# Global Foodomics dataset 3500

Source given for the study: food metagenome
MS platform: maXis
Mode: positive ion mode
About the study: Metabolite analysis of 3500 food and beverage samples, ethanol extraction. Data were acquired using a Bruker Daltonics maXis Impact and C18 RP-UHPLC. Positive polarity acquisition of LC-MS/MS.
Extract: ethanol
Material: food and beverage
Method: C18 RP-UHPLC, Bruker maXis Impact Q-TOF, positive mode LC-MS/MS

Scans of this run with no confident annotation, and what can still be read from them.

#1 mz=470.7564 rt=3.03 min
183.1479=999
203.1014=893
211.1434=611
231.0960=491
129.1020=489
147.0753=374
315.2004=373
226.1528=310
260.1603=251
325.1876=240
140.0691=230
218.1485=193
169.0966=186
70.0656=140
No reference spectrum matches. No confident formula. Fragments with one fitting formula: 70.0656 C4H8N+.

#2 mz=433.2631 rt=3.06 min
187.1436=999 <C9H19N2O2+>
343.2065=932
129.1012=897
86.0964=774 <C5H12N+>
197.1275=649 <C10H17N2O2+>
215.1380=508 <C10H19N2O3+>
185.0898=423
120.0784=357
272.1702=337
219.1327=319 <C9H19N2O4+>
169.1323=305
213.0861=293 <C9H13N2O4+>
227.1004=226
142.1211=182
Likely formula C19H36N4O7 ([M+H]+, ion C19H37N4O7+). A better scan would help confirm this. Confidence 0.81.

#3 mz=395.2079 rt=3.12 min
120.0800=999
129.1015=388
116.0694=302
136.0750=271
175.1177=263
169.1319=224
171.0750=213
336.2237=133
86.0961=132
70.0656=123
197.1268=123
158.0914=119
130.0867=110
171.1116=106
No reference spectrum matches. No confident formula. Fragments with one fitting formula: 130.0867 C6H12NO2+, 120.0800 C8H10N+, 86.0961 C5H12N+, 70.0656 C4H8N+.

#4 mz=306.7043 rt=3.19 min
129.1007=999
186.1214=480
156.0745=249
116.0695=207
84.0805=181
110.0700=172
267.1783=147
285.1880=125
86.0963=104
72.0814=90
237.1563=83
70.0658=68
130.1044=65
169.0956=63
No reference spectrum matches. No confident formula. Fragments with one fitting formula: 86.0963 C5H12N+, 84.0805 C5H10N+, 72.0814 C4H10N+, 70.0658 C4H8N+.

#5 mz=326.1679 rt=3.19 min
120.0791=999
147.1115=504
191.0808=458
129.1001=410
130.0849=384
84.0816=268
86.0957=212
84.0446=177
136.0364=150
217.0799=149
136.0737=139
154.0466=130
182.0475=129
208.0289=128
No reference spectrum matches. No confident formula. Fragments with one fitting formula: 86.0957 C5H12N+, 84.0816 C5H10N+, 84.0446 C4H6NO+.

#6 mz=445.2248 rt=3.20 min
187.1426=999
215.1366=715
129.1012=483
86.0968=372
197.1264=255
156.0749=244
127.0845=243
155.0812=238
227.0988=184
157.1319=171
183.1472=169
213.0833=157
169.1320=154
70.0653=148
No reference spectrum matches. No confident formula. Fragments with one fitting formula: 86.0968 C5H12N+, 70.0653 C4H8N+.

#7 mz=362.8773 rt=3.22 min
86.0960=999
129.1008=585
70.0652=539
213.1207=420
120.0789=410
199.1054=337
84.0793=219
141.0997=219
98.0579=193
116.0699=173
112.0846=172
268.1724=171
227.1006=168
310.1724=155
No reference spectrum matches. No confident formula. Fragments with one fitting formula: 116.0699 C5H10NO2+, 86.0960 C5H12N+, 70.0652 C4H8N+.

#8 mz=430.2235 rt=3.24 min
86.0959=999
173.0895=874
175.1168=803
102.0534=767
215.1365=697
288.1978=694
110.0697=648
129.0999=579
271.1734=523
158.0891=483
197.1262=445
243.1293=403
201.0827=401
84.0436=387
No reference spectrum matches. No confident formula. Fragments with one fitting formula: 86.0959 C5H12N+, 84.0436 C4H6NO+.

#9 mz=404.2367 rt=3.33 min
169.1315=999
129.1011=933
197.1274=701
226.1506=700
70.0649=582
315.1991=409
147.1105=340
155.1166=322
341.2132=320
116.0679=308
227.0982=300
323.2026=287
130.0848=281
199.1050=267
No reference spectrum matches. No confident formula. Fragments with one fitting formula: 70.0649 C4H8N+.

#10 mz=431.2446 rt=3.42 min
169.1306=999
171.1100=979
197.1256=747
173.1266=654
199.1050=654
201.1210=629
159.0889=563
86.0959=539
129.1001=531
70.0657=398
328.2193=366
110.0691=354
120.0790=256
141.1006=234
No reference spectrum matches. No confident formula. Fragments with one fitting formula: 86.0959 C5H12N+, 70.0657 C4H8N+.

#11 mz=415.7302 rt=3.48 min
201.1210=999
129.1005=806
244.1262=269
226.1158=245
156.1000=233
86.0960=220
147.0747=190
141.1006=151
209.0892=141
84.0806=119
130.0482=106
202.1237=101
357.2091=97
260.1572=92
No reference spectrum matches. No confident formula. Fragments with one fitting formula: 86.0960 C5H12N+, 84.0806 C5H10N+.

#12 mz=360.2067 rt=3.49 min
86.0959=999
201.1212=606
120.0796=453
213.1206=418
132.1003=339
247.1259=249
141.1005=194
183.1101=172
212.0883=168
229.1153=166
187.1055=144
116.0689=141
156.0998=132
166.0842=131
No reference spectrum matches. No confident formula. Fragments with one fitting formula: 86.0959 C5H12N+.

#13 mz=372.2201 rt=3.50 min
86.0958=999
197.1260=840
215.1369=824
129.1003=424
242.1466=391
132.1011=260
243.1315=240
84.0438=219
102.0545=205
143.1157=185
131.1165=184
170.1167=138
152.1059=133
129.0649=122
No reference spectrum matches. No confident formula. Fragments with one fitting formula: 129.0649 C5H9N2O2+, 102.0545 C4H8NO2+, 86.0958 C5H12N+, 84.0438 C4H6NO+.

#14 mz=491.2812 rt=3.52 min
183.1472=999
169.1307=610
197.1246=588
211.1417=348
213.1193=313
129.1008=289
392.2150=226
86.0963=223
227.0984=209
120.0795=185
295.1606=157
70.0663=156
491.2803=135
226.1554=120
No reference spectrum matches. No confident formula. Fragments with one fitting formula: 86.0963 C5H12N+.

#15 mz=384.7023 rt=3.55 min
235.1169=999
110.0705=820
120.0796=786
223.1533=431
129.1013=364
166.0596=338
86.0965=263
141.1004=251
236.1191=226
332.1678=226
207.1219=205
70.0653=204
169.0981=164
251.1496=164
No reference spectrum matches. No confident formula. Fragments with one fitting formula: 110.0705 C5H8N3+, 86.0965 C5H12N+, 70.0653 C4H8N+.
